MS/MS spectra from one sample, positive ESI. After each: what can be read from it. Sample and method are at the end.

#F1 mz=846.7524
575.5137 1000, 547.4921 777 [C32H67O6+], 829.7225 323, 549.4937 145, 601.5408 123 [C36H73O6+], 573.5297 89, 603.5325 62 [C39H71O4+], 811.7222 25, 577.5196 14
Assignment: Best ion formula, uncertain: C53H100NO6+. Observed at 27.1 min.

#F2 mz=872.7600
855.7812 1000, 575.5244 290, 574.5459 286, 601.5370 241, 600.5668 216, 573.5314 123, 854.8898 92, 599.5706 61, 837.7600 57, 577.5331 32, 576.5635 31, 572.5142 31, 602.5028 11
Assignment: Best ion formula, uncertain: C55H100NO6+. What was isolated is the M+2 isotope of that ion. Observed at 26.8 min.

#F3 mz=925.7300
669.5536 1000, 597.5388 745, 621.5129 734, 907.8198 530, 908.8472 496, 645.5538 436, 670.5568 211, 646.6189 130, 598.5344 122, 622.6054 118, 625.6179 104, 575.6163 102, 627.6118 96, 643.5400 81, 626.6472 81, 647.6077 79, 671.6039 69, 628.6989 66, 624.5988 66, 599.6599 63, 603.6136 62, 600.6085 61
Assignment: Best ion formula, uncertain: C61H97O6+. A better scan would help confirm this. Observed at 27.0 min.

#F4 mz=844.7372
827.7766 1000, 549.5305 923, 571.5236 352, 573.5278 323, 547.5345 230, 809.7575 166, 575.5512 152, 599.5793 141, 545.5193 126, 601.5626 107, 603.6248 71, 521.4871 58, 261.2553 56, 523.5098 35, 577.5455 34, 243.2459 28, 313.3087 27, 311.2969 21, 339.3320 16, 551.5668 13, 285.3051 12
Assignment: Best ion formula, uncertain: C53H98NO6+. Observed at 27.0 min.

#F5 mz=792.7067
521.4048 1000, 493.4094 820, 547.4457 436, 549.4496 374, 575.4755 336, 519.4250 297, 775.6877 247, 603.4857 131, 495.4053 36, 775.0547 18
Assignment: Best ion formula, uncertain: C49H94NO6+. Observed at 26.6 min.

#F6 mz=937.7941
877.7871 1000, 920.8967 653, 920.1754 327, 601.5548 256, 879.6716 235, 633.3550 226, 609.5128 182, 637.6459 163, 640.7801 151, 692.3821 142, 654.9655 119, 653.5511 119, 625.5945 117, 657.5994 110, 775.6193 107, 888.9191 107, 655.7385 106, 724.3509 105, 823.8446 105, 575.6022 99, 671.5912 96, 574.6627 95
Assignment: Best ion formula, uncertain: C59H105N2O6+. Another ion of the same compound would help confirm this. Observed at 27.0 min.

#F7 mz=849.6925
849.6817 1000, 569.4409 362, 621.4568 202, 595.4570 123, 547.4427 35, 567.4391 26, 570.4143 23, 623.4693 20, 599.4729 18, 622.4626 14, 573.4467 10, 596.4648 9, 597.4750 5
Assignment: Ion formula C53H94NaO6+; adduct and structure open. A better scan would help confirm this. Observed at 26.7 min.

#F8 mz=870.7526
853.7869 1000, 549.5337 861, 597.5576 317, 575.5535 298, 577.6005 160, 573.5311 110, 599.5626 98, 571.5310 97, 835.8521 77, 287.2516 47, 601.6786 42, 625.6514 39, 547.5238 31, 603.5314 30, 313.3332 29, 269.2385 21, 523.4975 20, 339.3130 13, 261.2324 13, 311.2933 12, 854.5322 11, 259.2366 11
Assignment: Best ion formula, uncertain: C55H100NO6+. Observed at 27.1 min.

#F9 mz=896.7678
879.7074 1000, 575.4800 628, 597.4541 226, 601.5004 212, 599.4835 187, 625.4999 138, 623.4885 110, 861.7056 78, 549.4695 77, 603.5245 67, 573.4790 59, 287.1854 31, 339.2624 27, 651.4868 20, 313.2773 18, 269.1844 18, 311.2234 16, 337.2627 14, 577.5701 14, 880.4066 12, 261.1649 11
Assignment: Ion formula C57H102NO6+; adduct and structure open. A better scan would help confirm this. Much of the strong signal is not assigned to this ion. Observed at 27.1 min.

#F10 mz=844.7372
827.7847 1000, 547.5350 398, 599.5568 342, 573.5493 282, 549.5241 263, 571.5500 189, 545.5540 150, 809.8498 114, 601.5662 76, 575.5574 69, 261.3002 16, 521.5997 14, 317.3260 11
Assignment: Ion formula C53H98NO6+; adduct and structure open. A better scan would help confirm this. Observed at 26.8 min.

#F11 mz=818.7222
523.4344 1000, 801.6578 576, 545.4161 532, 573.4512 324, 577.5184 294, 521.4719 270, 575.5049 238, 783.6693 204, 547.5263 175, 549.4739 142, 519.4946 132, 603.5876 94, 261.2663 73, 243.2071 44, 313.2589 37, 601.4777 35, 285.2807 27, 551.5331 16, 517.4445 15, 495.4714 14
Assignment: Best ion formula, uncertain: C51H96NO6+. Observed at 26.9 min.

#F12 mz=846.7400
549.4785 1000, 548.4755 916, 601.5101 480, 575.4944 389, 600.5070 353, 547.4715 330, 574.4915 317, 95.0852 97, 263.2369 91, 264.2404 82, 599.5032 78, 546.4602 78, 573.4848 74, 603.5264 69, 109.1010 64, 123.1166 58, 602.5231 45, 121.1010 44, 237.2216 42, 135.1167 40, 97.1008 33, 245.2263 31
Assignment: Ion formula C53H98NO6+; adduct and structure open. What was isolated is the M+2 isotope of that ion. Observed at 26.7 min.

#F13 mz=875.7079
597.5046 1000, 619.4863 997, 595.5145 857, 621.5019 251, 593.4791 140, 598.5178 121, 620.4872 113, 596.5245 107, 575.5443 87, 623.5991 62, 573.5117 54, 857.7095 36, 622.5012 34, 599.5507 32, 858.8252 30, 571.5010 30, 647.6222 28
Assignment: Ion formula C55H96NaO6+; adduct and structure open. A better scan would help confirm this. Observed at 26.9 min.

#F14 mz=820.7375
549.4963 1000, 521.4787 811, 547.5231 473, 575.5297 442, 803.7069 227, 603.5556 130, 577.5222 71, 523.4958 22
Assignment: Best ion formula, uncertain: C51H98NO6+. Observed at 27.1 min.

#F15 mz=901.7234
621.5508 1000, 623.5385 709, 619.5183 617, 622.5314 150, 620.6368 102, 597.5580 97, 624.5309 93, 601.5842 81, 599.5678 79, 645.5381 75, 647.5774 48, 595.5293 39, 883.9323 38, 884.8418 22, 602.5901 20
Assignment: Best ion formula, uncertain: C57H98NaO6+. A better scan would help confirm this. Observed at 27.0 min.

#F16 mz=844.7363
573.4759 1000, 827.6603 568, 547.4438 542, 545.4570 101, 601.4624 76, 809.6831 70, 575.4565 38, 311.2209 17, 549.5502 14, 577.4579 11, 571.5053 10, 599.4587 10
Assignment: Best ion formula, uncertain: C53H98NO6+. A better scan would help confirm this. Much of the strong signal is not assigned to this ion. Observed at 26.7 min.

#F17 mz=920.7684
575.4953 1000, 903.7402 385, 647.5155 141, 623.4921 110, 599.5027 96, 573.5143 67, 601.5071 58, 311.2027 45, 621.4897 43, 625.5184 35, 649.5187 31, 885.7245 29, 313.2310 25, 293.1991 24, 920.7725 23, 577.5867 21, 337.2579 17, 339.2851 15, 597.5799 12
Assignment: Ion formula C59H102NO6+; adduct and structure open. Observed at 26.9 min.

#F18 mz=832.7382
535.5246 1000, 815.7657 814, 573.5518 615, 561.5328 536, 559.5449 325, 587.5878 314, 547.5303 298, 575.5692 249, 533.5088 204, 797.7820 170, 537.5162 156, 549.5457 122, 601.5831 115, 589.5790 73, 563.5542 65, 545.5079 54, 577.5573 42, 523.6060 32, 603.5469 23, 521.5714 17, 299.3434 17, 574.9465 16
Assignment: Best ion formula, uncertain: C52H98NO6+. Observed at 27.0 min.

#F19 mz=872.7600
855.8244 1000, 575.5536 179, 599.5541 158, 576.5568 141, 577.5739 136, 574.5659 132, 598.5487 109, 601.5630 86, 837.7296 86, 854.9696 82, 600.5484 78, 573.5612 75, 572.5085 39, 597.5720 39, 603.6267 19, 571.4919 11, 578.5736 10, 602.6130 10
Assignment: Ion formula C55H100NO6+; adduct and structure open. What was isolated is the M+2 isotope of that ion. Observed at 26.9 min.

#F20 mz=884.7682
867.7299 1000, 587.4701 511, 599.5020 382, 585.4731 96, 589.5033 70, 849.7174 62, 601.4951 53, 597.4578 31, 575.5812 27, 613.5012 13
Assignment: Best ion formula, uncertain: C56H102NO6+. Observed at 27.0 min.

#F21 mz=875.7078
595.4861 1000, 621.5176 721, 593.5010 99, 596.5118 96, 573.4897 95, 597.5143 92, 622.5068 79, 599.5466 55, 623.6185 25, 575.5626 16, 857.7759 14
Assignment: Best ion formula, uncertain: C55H96NaO6+. A better scan would help confirm this. Observed at 26.8 min.

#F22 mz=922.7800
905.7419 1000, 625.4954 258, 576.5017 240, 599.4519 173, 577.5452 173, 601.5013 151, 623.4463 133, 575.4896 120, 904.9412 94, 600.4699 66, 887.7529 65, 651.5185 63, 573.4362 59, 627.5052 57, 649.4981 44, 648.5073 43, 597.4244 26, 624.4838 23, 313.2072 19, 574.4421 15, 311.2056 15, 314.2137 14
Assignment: Ion formula C59H104NO6+; adduct and structure open. A better scan would help confirm this. Observed at 27.0 min.

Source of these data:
Mass spectrometer: LTQ Velos ETD
Study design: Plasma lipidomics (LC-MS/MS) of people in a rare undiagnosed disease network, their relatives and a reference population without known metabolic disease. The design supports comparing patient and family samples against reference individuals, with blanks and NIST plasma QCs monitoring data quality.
Run type: pooled QC
Method: LC-MS/MS lipidomics positive mode
Data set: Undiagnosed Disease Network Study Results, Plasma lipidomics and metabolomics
